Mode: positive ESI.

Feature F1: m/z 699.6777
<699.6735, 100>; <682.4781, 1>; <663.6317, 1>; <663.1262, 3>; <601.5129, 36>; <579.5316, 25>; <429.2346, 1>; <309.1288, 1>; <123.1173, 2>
Likely inorganic or metal-containing ion. (p = 0.80). RT = 12.7 min

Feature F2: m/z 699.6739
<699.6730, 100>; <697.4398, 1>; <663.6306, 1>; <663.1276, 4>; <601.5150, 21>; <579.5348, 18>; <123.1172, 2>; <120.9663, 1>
Likely inorganic or metal-containing ion. (p = 0.80). RT = 13.2 min

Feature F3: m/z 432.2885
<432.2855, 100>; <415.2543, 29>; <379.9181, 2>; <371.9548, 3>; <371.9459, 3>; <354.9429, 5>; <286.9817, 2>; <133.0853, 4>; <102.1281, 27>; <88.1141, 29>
Fragments with one fitting formula: 102.1281 C6H16N+. RT = 13.3 min

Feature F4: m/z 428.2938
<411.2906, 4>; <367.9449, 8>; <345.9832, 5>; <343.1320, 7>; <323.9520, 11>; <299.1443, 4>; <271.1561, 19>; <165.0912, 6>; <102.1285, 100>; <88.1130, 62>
Ranked ion formulas (unconfirmed): C30H38NO+ (score 0.35, explains 38%). Fragments with one fitting formula: 102.1285 C6H16N+, 88.1130 C5H14N+. RT = 13.4 min

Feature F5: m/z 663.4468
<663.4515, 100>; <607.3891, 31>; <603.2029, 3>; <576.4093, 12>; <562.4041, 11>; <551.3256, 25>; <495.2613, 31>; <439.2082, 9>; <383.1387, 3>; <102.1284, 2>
Losses from the precursor: C4H8 to 607.3891. Fragments with one fitting formula: 102.1284 C6H16N+. RT = 13.4 min

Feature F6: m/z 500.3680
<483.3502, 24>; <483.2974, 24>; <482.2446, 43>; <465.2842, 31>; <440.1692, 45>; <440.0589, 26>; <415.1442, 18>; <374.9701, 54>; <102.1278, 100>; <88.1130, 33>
Fragments with one fitting formula: 102.1278 C6H16N+, 88.1130 C5H14N+. RT = 14.1 min

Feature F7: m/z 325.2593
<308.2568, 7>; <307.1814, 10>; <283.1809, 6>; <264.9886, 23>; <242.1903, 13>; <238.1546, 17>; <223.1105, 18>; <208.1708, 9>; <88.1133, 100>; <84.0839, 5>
Ranked ion formulas (unconfirmed): C17H33N4O2+ (score 0.08, explains 46%). Fragments with one fitting formula: 88.1133 C5H14N+. RT = 15.9 min

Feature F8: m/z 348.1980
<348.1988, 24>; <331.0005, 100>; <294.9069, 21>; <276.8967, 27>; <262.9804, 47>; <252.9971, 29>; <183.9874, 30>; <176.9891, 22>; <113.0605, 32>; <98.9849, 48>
Fragments with one fitting formula: 113.0605 C6H9O2+. RT = 16.5 min

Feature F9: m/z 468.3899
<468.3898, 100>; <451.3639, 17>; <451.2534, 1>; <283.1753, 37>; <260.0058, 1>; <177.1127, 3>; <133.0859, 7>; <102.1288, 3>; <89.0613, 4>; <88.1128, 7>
Main product ions: 451.3639 C24H51O7+, 283.1753 C12H27O7+. [M+NH4]+ of C24H50O7; a weak lead is Hexaethylene glycol monododecyl ether, CCCCCCCCCCCCOCCOCCOCCOCCOCCOCCO or something close to it. Class: Organooxygen compounds. (p = 0.51). RT = 16.7 min.
Candidates for C24H50O7 [M+NH4]+, with the chance of each: Hexaethylene glycol monododecyl ether, CCCCCCCCCCCCOCCOCCOCCOCCOCCOCCO (0.27); CCCCCCCCCCC(C)OCCOCCOCCOCCOCCOCCO (in silico) (0.04); CCCCCCCC(CCCC)OCCOCCOCCOCCOCCOCCO (0.03); none of these (0.66)

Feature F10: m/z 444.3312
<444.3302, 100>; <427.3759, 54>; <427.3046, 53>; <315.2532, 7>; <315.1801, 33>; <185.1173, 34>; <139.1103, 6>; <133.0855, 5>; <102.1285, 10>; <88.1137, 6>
Ion formula probably C24H46NO6+. This spectrum alone may not be enough to confirm it. (p = 0.64). RT = 16.8 min.
Candidates for C24H42O6 [M+NH4]+, with the chance of each: CC(C)(C)CC(C)(C)c1ccc(OCCOCCOCCOCCOCCO)cc1 (0.39); none of these (0.61)

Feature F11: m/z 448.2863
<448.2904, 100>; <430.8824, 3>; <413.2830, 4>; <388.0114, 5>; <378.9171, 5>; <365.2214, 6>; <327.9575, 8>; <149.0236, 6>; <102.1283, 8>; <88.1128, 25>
Fragments with one fitting formula: 102.1283 C6H16N+, 88.1128 C5H14N+. RT = 16.8 min

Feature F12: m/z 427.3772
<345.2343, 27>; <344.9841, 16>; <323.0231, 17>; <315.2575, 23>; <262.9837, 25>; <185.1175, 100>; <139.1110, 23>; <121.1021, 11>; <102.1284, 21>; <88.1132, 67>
Fragments with one fitting formula: 121.1021 C9H13+, 102.1284 C6H16N+, 88.1132 C5H14N+. RT = 16.9 min

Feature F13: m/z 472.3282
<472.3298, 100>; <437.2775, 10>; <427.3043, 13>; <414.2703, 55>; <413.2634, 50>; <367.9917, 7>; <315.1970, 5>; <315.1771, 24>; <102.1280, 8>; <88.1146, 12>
Fragments with one fitting formula: 102.1280 C6H16N+. RT = 17.0 min

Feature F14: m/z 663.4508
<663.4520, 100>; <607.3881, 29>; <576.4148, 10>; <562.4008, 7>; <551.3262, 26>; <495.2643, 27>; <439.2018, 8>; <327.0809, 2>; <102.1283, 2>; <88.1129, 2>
Ion formula probably C42H64O4P+. This spectrum alone may not be enough to confirm it. (p = 0.77). RT = 17.2 min

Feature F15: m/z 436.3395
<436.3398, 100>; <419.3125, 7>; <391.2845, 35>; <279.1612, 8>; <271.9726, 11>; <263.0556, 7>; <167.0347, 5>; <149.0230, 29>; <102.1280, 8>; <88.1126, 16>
Losses from the precursor: C2H7N to 391.2845. Fragments with one fitting formula: 102.1280 C6H16N+, 88.1126 C5H14N+. RT = 17.5 min

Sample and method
Run type: pooled QC
Project: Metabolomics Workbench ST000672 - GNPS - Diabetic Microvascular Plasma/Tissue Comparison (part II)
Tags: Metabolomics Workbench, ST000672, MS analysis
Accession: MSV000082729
